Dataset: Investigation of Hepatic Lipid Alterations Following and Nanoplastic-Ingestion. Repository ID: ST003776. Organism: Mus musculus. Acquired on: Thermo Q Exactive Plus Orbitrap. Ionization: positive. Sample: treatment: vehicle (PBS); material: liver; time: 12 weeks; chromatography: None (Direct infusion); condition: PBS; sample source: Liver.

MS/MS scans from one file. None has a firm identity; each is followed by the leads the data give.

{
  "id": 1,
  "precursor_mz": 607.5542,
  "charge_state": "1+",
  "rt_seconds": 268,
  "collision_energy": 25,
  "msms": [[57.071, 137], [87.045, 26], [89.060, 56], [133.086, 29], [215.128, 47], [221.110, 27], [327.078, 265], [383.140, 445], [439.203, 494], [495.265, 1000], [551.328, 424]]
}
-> Fragments with one fitting formula: 89.060 C4H9O2+, 57.071 C4H9+.

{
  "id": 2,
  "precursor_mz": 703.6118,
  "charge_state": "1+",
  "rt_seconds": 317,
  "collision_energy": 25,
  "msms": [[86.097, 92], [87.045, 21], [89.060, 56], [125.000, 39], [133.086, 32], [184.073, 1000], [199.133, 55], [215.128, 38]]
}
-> Fragments with one fitting formula: 89.060 C4H9O2+, 86.097 C5H12N+.

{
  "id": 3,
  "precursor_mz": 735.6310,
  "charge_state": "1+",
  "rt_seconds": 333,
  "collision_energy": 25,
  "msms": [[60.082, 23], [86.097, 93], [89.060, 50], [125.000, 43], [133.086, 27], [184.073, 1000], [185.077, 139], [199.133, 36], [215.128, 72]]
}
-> Fragments with one fitting formula: 89.060 C4H9O2+, 86.097 C5H12N+.

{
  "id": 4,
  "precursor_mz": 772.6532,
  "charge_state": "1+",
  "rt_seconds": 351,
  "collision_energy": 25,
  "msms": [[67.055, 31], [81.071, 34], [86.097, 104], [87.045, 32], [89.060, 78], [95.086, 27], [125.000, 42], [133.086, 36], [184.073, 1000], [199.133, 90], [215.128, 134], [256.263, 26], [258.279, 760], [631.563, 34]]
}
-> Fragments with one fitting formula: 89.060 C4H9O2+, 86.097 C5H12N+.

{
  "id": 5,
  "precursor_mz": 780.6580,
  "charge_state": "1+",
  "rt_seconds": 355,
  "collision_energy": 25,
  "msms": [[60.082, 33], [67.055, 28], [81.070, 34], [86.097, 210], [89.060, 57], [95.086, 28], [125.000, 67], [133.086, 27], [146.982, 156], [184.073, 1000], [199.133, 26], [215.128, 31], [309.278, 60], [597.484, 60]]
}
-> Fragments with one fitting formula: 89.060 C4H9O2+, 86.097 C5H12N+.

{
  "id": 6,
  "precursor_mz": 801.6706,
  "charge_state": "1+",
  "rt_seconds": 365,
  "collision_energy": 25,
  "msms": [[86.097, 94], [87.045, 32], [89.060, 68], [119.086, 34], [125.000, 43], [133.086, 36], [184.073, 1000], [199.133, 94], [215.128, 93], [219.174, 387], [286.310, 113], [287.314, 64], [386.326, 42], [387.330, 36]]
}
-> Fragments with one fitting formula: 89.060 C4H9O2+, 86.097 C5H12N+.

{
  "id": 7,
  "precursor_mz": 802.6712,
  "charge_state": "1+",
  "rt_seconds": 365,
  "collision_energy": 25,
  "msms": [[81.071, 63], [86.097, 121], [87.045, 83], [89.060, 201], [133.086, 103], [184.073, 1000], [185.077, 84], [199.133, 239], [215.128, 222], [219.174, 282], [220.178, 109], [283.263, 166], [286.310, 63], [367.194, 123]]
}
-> Fragments with one fitting formula: 89.060 C4H9O2+, 87.045 C4H7O2+, 86.097 C5H12N+, 81.071 C6H9+. Often a marker: 89.060 (polyethylene glycol unit); isomers are possible.

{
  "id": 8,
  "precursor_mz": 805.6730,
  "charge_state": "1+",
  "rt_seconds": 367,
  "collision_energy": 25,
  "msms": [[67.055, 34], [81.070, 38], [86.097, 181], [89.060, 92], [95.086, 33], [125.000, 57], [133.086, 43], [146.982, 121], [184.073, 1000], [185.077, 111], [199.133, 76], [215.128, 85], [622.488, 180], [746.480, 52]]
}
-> Fragments with one fitting formula: 89.060 C4H9O2+, 86.097 C5H12N+.

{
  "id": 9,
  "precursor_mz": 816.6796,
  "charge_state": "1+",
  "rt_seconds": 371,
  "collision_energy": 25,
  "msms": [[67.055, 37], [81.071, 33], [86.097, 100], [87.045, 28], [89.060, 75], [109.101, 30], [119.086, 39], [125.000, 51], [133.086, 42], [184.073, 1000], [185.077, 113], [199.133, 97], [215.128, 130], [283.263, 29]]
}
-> Fragments with one fitting formula: 89.060 C4H9O2+, 86.097 C5H12N+.

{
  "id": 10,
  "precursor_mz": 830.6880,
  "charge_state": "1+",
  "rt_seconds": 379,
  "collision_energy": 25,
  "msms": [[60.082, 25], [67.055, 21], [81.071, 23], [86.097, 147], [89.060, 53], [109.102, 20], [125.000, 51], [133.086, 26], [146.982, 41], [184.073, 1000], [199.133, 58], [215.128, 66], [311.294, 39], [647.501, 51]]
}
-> Fragments with one fitting formula: 89.060 C4H9O2+, 86.097 C5H12N+.

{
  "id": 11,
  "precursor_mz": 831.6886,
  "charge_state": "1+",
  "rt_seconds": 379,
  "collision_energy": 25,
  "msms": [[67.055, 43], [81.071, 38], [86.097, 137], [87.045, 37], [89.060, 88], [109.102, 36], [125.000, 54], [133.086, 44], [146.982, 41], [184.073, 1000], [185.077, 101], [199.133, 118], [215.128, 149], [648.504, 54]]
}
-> Fragments with one fitting formula: 89.060 C4H9O2+, 86.097 C5H12N+.

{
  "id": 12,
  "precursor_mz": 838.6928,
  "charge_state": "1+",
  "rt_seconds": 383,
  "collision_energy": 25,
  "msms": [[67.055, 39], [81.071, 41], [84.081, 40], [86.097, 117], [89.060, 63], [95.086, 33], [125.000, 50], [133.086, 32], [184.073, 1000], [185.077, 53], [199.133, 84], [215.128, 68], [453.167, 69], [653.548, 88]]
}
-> Fragments with one fitting formula: 89.060 C4H9O2+, 86.097 C5H12N+.

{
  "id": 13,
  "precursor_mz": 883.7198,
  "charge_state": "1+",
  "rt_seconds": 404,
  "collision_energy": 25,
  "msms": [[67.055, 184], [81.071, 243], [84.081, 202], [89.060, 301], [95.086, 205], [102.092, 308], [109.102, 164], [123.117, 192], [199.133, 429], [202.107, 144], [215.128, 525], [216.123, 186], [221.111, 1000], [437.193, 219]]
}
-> Fragments with one fitting formula: 109.102 C8H13+, 102.092 C5H12NO+, 95.086 C7H11+, 89.060 C4H9O2+, 84.081 C5H10N+, 81.071 C6H9+, 67.055 C5H7+. Often a marker: 89.060 (polyethylene glycol unit), 84.081 (lysine or pipecolate immonium); isomers are possible.

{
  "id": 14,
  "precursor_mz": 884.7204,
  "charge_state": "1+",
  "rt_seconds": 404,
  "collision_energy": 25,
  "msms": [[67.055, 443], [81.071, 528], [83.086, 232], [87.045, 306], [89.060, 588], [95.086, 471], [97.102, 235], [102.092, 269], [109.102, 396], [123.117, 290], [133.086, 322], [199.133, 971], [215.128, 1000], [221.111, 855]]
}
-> Fragments with one fitting formula: 109.102 C8H13+, 102.092 C5H12NO+, 97.102 C7H13+, 95.086 C7H11+, 89.060 C4H9O2+, 87.045 C4H7O2+, 83.086 C6H11+, 81.071 C6H9+, 67.055 C5H7+. Often a marker: 89.060 (polyethylene glycol unit); isomers are possible.

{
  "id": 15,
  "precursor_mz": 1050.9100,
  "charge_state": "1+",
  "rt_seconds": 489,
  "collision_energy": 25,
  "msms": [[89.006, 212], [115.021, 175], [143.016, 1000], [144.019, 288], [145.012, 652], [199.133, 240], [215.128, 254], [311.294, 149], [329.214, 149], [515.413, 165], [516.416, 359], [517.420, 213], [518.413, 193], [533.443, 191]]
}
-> No annotation.

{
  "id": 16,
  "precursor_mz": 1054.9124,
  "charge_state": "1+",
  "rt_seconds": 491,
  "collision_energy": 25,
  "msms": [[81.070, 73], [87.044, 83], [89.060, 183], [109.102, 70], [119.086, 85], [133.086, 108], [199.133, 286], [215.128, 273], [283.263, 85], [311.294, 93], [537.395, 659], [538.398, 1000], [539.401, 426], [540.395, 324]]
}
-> Fragments with one fitting formula: 109.102 C8H13+, 89.060 C4H9O2+, 87.044 C4H7O2+, 81.070 C6H9+. Often a marker: 89.060 (polyethylene glycol unit); isomers are possible.

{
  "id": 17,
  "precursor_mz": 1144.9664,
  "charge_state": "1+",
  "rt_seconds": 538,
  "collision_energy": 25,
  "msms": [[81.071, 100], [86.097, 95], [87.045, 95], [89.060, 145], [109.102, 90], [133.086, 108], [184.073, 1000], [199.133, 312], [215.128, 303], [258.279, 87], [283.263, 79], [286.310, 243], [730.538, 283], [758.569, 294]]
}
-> Fragments with one fitting formula: 109.102 C8H13+, 89.060 C4H9O2+, 87.045 C4H7O2+, 86.097 C5H12N+, 81.071 C6H9+.

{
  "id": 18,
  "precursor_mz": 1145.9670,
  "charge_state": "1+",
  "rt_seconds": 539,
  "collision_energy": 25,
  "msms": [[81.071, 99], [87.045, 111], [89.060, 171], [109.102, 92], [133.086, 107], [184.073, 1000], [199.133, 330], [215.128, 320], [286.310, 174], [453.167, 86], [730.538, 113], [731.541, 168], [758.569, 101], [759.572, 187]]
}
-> Fragments with one fitting formula: 109.102 C8H13+, 89.060 C4H9O2+, 87.045 C4H7O2+, 81.071 C6H9+. Often a marker: 89.060 (polyethylene glycol unit); isomers are possible.

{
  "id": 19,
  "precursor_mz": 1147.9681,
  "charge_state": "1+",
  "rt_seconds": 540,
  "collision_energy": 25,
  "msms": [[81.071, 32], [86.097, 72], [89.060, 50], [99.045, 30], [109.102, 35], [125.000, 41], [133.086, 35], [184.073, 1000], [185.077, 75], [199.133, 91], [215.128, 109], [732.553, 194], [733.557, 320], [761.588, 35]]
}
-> Fragments with one fitting formula: 89.060 C4H9O2+, 86.097 C5H12N+.

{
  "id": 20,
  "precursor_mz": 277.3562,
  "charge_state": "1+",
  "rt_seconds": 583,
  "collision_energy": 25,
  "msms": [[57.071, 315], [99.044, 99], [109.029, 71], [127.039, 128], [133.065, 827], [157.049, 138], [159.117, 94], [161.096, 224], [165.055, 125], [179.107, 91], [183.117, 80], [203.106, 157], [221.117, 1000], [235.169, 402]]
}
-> Fragments with one fitting formula: 57.071 C4H9+.

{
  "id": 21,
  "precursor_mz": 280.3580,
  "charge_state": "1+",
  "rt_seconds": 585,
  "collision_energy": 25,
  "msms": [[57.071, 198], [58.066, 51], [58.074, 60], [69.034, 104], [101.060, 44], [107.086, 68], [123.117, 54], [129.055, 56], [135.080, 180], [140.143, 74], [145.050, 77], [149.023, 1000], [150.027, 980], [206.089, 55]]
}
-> Fragments with one fitting formula: 69.034 C4H5O+, 58.066 C3H8N+, 57.071 C4H9+.

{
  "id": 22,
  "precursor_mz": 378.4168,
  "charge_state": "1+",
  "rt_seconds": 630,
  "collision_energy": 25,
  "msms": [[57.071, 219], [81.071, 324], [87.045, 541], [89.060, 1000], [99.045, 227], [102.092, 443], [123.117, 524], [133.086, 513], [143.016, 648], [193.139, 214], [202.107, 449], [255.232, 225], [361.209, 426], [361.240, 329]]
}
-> Fragments with one fitting formula: 102.092 C5H12NO+, 99.045 C5H7O2+, 89.060 C4H9O2+, 87.045 C4H7O2+, 81.071 C6H9+. Often a marker: 89.060 (polyethylene glycol unit); isomers are possible.

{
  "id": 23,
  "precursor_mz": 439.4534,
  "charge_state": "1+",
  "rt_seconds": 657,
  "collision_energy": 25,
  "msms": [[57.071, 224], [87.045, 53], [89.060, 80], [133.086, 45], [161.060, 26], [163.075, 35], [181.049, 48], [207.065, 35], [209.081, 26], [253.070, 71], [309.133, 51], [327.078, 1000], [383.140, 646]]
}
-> Fragments with one fitting formula: 89.060 C4H9O2+, 87.045 C4H7O2+, 57.071 C4H9+.

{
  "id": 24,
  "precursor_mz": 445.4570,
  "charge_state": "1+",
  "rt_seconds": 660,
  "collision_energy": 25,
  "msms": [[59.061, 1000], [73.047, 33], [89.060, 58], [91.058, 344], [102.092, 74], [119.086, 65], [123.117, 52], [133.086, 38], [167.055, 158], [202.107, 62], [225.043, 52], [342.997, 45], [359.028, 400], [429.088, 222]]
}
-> Fragments with one fitting formula: 102.092 C5H12NO+, 89.060 C4H9O2+, 59.061 C2H7N2+.

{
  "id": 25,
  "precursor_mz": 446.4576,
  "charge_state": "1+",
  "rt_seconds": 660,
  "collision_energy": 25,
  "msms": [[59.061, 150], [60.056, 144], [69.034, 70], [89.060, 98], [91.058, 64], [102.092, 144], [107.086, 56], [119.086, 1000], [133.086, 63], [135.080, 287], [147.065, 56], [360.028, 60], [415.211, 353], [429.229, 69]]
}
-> Fragments with one fitting formula: 107.086 C8H11+, 102.092 C5H12NO+, 89.060 C4H9O2+, 69.034 C4H5O+, 59.061 C2H7N2+.

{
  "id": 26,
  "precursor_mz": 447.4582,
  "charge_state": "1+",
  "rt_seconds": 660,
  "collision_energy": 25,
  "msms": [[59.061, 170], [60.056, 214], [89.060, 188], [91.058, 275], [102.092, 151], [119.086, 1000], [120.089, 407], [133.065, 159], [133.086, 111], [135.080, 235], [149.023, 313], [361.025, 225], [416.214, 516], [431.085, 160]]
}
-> Fragments with one fitting formula: 102.092 C5H12NO+, 89.060 C4H9O2+, 59.061 C2H7N2+. Often a marker: 89.060 (polyethylene glycol unit); isomers are possible.
